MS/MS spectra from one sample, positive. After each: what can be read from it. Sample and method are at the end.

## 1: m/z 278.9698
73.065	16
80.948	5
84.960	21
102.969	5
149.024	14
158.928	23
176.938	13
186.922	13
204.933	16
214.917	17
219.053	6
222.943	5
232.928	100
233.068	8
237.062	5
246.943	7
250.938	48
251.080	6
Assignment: Likely inorganic or metal-containing ion. Estimated probability 0.80. Retention time: 543 s.

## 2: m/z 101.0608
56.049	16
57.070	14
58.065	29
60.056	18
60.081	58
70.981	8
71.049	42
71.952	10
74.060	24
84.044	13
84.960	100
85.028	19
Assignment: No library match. No confident formula. Losses from the precursor: CH2O to 71.049, CO2 to 57.070. Retention time: 543 s.

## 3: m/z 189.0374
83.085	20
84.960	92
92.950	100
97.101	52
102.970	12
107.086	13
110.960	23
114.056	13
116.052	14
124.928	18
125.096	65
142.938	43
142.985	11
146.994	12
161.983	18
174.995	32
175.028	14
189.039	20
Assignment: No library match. No confident formula. Retention time: 545 s.

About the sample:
Source: Mus musculus
Mass spectrometer: Q Exactive HF
Material: pancreatic islets
Data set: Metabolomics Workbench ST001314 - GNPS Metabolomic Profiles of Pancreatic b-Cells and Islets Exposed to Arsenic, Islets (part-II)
Keywords: GNPS, Metabolomics, Metabolomics Workbench
Accession: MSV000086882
